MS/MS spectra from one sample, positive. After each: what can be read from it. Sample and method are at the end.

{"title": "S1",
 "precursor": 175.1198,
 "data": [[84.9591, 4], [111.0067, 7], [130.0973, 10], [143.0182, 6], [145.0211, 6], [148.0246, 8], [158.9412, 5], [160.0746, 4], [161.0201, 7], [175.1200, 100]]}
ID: Best ion formula, uncertain: C6H15N4O2+. A better scan would help confirm this. Eluted at 0.4 min.

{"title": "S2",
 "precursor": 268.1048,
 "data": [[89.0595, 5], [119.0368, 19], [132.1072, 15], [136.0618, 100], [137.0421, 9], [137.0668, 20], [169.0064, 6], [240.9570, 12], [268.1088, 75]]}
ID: Losses from the precursor: C5H8O4 to 136.0618. Eluted at 0.4 min.

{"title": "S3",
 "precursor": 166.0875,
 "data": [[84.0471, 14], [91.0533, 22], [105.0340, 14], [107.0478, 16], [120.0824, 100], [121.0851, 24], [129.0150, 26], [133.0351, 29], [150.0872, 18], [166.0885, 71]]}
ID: Losses from the precursor: CH2O2 to 120.0824. Formula candidates: C9H12NO2+ (score 0.18, explains 21%). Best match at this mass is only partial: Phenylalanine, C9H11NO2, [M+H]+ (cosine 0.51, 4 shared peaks). Eluted at 0.5 min.

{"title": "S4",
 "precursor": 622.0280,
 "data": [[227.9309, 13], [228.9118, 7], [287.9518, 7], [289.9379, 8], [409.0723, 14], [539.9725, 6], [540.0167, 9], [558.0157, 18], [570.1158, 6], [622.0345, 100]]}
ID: Losses from the precursor: CH2O2 + H2O to 558.0157. Eluted at 0.5 min.

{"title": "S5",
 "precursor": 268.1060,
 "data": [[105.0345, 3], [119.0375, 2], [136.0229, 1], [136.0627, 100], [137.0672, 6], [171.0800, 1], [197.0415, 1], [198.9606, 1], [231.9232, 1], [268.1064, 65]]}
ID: Likely Adenosine, Nc1ncnc2c1ncn2C1OC(CO)C(O)C1O (C10H13N5O4, [M+H]+). (p = 0.76). Eluted at 0.6 min.
Assigned peaks: 268.1064 = C10H14N5O4+ precursor; 136.0627 = C5H6N5+ protonated adenine
Structure candidates for C10H13N5O4 [M+H]+, most likely first: Adenosine, Nc1ncnc2c1ncn2C1OC(CO)C(O)C1O (0.76); other (0.24)

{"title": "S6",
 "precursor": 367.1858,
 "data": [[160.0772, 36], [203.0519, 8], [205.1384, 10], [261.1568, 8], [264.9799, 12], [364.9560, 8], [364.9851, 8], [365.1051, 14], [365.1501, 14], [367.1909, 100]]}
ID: Ion formula C18H27N2O6+; adduct and structure open. A better scan would help confirm this. Eluted at 0.7 min.

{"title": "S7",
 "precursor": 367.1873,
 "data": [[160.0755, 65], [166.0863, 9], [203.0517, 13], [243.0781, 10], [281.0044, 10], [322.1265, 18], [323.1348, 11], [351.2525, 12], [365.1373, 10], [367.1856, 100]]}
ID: Ion formula C18H27N2O6+; adduct and structure open. A better scan would help confirm this. Eluted at 0.7 min.

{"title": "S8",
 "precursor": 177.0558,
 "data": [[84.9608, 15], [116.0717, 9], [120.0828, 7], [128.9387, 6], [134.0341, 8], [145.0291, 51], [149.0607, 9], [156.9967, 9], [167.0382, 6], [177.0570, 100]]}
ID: Losses from the precursor: CO to 149.0607, CH4O to 145.0291. Eluted at 0.7 min.

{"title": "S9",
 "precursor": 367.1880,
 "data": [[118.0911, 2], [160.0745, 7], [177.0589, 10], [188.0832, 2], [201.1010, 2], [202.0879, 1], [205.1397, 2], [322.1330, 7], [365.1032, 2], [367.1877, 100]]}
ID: Ion C18H27N2O6+, likely [M+H]+ of C18H26N2O6; structure open. A better scan would help confirm this. (p = 0.91). Eluted at 0.8 min.
Assigned peaks: 367.1877 = C18H27N2O6+ precursor; 202.0879 = C12H12NO2+; 188.0832 = C12H12O2+•; 177.0589 = C13H7N+•
Structure candidates for C18H26N2O6 [M+H]+, most likely first: CN(C)CCc1c[nH]c2ccc(OC3OC(CO)C(O)C(O)C3O)cc12 (0.48); CN(C)CCc1c[nH]c2cc(OC3OC(CO)C(O)C(O)C3O)ccc12 (0.17); other (0.35)

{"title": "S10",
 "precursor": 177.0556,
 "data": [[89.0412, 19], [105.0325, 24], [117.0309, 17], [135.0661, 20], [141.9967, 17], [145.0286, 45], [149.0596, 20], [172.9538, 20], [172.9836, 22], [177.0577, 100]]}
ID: Losses from the precursor: CH4O to 145.0286. Eluted at 0.8 min.

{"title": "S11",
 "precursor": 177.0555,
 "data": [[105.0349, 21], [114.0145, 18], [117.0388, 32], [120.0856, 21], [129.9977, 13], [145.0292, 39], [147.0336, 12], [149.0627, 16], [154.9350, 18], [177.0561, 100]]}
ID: Ion C10H9O3+, likely [M+H]+ of C10H8O3; structure open. Eluted at 0.8 min.

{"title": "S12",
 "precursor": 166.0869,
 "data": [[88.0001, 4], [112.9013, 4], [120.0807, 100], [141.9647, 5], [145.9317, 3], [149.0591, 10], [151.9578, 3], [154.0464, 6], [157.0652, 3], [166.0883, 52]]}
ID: Likely Phenylalanine, NC(Cc1ccccc1)C(=O)O (C9H11NO2, [M+H]+). A better scan would help confirm this. (p = 0.77). Eluted at 0.8 min.
Assigned peaks: 166.0883 = C9H12NO2+ precursor; 149.0591 = C9H9O2+; 120.0807 = C8H10N+ phenylalanine immonium
Structure candidates for C9H11NO2 [M+H]+, most likely first: Phenylalanine, NC(Cc1ccccc1)C(=O)O (0.77); other (0.23)

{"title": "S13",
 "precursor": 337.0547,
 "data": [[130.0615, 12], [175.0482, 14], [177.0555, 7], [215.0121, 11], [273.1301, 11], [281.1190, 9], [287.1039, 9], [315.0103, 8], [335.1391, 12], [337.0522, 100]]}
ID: Best ion formula, uncertain: C13H14NaO9+. Another ion of the same compound would help confirm this. Eluted at 0.9 min.

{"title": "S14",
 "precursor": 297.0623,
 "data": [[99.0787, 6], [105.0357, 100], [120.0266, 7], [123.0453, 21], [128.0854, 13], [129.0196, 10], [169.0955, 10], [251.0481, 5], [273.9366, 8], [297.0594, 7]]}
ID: Unknown. Eluted at 0.9 min.

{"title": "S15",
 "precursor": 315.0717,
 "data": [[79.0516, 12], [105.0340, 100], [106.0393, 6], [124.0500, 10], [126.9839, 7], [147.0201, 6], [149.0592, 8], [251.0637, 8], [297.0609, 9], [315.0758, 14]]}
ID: [M+H]+ of C13H14O9; best candidate, uncertain: 2-benzoyloxy-3,4,5-trihydroxyhexanedioic acid, O=C(OC(C(=O)O)C(O)C(O)C(O)C(=O)O)c1ccccc1. A better scan would help confirm this. (p = 0.59). Eluted at 1.0 min.
Assigned peaks: 315.0758 = C13H15O9+ precursor; 297.0609 = C13H13O8+; 149.0592 = C9H9O2+; 105.0340 = C7H5O+
Structure candidates for C13H14O9 [M+H]+, most likely first: 2-benzoyloxy-3,4,5-trihydroxyhexanedioic acid, O=C(OC(C(=O)O)C(O)C(O)C(O)C(=O)O)c1ccccc1 (0.59); other (0.41)

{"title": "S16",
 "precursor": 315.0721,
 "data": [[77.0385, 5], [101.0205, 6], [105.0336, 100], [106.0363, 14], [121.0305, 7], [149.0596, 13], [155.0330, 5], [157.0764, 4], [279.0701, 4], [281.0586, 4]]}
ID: Best ion formula, uncertain: C13H15O9+. (p = 0.50). Eluted at 1.0 min.
Assigned peaks: 149.0596 = C9H9O2+; 105.0336 = C7H5O+; 77.0385 = C6H5+
Structure candidates for C13H14O9 [M+H]+, most likely first: 2-benzoyloxy-3,4,5-trihydroxyhexanedioic acid, O=C(OC(C(=O)O)C(O)C(O)C(O)C(=O)O)c1ccccc1 (0.48); other (0.52)

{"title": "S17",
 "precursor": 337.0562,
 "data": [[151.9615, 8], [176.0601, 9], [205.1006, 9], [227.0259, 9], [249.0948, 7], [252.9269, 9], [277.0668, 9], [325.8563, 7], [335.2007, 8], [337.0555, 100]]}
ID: Best ion formula, uncertain: C13H14NaO9+. Another ion of the same compound would help confirm this. Eluted at 1.0 min.

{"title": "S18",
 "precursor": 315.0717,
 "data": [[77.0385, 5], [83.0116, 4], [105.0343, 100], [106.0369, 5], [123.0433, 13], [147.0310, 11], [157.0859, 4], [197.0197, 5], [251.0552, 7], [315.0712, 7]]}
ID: Best ion formula, uncertain: C13H15O9+. Another ion of the same compound would help confirm this. (p = 0.75). Eluted at 1.1 min.
Assigned peaks: 315.0712 = C13H15O9+ precursor; 251.0552 = C12H11O6+; 105.0343 = C7H5O+; 77.0385 = C6H5+

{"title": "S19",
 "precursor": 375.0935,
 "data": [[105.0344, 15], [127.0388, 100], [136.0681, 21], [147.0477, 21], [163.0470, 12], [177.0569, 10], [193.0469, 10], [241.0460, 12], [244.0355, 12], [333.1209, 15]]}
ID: Best ion formula, uncertain: C15H19O11+. A better scan would help confirm this. (p = 0.87). Eluted at 1.1 min.
Assigned peaks: 127.0388 = C6H7O3+; 105.0344 = C7H5O+

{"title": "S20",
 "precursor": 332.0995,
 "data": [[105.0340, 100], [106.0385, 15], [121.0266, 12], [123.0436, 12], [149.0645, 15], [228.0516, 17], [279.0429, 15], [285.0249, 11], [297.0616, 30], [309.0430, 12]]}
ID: Ion C13H18NO9+, likely [M+NH4]+ of C13H14O9; structure open. A better scan would help confirm this. (p = 0.87). Eluted at 1.2 min.
Assigned peaks: 297.0616 = C13H13O8+; 228.0516 = C9H10NO6+; 123.0436 = C7H7O2+; 105.0340 = C7H5O+
Structure candidates for C13H14O9 [M+NH4]+, most likely first: 2-benzoyloxy-3,4,5-trihydroxyhexanedioic acid, O=C(OC(C(=O)O)C(O)C(O)C(O)C(=O)O)c1ccccc1 (0.40); O=C(OC(C(O)C(=O)O)C(O)C(O)C(=O)O)c1ccccc1 (in silico) (0.03); other (0.57)

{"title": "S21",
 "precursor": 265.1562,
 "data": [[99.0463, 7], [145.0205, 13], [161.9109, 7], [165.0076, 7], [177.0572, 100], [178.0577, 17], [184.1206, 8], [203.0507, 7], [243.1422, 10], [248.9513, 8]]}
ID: Ion C14H21N2O3+, likely [M+H]+ of C14H20N2O3; structure open. Much of the strong signal is not assigned to this ion. Eluted at 1.2 min.

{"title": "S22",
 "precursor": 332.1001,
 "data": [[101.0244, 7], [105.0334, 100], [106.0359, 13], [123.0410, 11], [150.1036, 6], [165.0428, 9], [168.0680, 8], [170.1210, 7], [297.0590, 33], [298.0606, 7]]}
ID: Ion C13H18NO9+, likely [M+NH4]+ of C13H14O9; structure open. A better scan would help confirm this. (p = 0.79). Eluted at 1.2 min.
Assigned peaks: 105.0334 = C7H5O+; 101.0244 = C4H5O3+
Structure candidates for C13H14O9 [M+NH4]+, most likely first: 2-benzoyloxy-3,4,5-trihydroxyhexanedioic acid, O=C(OC(C(=O)O)C(O)C(O)C(O)C(=O)O)c1ccccc1 (0.30); O=C(OC(C(O)C(=O)O)C(O)C(O)C(=O)O)c1ccccc1 (in silico) (0.03); other (0.67)

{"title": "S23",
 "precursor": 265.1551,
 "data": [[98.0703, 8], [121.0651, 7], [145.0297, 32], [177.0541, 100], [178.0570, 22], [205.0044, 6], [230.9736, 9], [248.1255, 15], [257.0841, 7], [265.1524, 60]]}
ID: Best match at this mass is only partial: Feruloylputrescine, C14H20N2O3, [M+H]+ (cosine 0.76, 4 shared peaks). Eluted at 1.2 min.

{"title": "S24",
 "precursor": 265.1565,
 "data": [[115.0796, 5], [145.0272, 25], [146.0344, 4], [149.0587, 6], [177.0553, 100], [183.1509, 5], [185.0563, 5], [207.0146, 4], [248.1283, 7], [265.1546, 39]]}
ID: [M+H]+ of C14H20N2O3; a weak lead is Feruloylputrescine, COc1cc(C=CC(=O)NCCCCN)ccc1O or something close to it. A better scan would help confirm this. (p = 0.69). Eluted at 1.2 min.
Assigned peaks: 265.1546 = C14H21N2O3+ precursor; 248.1283 = C14H18NO3+; 183.1509 = C10H19N2O+; 177.0553 = C10H9O3+
Structure candidates for C14H20N2O3 [M+H]+, most likely first: Feruloylputrescine, COc1cc(C=CC(=O)NCCCCN)ccc1O (0.39); COc1ccc(C=CC(=O)NCCCCN)cc1O (0.22); other (0.39)

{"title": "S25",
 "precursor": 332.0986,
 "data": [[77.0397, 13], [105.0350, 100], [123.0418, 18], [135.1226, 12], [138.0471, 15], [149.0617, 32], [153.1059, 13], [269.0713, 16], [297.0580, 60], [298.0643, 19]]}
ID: Ion formula C13H18NO9+; adduct and structure open. A better scan would help confirm this. Eluted at 1.2 min.

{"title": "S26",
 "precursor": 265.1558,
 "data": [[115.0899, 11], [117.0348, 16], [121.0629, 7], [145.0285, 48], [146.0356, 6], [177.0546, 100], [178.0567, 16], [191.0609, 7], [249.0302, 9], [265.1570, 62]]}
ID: Likely Feruloylputrescine, COc1cc(C=CC(=O)NCCCCN)ccc1O (C14H20N2O3, [M+H]+). Class: Cinnamic acids and derivatives. A better scan would help confirm this. (p = 0.74). Eluted at 1.2 min.
Assigned peaks: 265.1570 = C14H21N2O3+ precursor; 177.0546 = C10H9O3+ feruloyl acylium; 145.0285 = C9H5O2+; 117.0348 = C8H5O+
Structure candidates for C14H20N2O3 [M+H]+, most likely first: Feruloylputrescine, COc1cc(C=CC(=O)NCCCCN)ccc1O (0.74); other (0.26)

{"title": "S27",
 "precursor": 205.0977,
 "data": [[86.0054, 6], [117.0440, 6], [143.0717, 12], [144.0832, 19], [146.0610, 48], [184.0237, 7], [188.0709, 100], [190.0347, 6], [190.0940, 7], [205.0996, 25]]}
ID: Likely Tryptophan, NC(Cc1c[nH]c2ccccc12)C(=O)O (C11H12N2O2, [M+H]+). Class: Indoles and derivatives. A better scan would help confirm this. (p = 0.86). Eluted at 1.3 min.
Assigned peaks: 205.0996 = C11H13N2O2+ precursor; 188.0709 = C11H10NO2+; 146.0610 = C9H8NO+
Structure candidates for C11H12N2O2 [M+H]+, most likely first: Tryptophan, NC(Cc1c[nH]c2ccccc12)C(=O)O (0.86); other (0.14)

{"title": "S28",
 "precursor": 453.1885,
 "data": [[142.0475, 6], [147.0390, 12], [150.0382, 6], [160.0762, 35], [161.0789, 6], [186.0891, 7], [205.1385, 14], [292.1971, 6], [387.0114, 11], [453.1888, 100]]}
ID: No annotation. Eluted at 1.3 min.

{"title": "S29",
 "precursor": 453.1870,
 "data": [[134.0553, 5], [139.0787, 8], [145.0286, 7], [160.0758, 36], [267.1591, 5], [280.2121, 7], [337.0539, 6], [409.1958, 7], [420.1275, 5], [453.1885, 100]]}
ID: Losses from the precursor: CO2 to 409.1958. Eluted at 1.3 min.

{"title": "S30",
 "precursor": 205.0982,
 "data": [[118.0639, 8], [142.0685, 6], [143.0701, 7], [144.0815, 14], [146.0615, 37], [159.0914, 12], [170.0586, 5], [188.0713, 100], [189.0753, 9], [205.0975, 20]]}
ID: Likely Tryptophan, NC(Cc1c[nH]c2ccccc12)C(=O)O (C11H12N2O2, [M+H]+). A better scan would help confirm this. (p = 0.82). Eluted at 1.3 min.
Assigned peaks: 205.0975 = C11H13N2O2+ precursor; 188.0713 = C11H10NO2+; 159.0914 = C10H11N2+ tryptophan immonium; 146.0615 = C9H8NO+; 144.0815 = C10H10N+
Structure candidates for C11H12N2O2 [M+H]+, most likely first: Tryptophan, NC(Cc1c[nH]c2ccccc12)C(=O)O (0.82); other (0.18)

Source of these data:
Organism or sample type: Citrus sinensis
Mass spectrometer: maXis 4G
Study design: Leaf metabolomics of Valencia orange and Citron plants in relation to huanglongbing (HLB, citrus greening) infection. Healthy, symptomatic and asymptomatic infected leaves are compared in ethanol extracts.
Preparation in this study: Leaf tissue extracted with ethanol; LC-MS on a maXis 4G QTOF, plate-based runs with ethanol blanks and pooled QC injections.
Extract: ethanol
Strain: Valencia orange
Material: leaf
Dataset: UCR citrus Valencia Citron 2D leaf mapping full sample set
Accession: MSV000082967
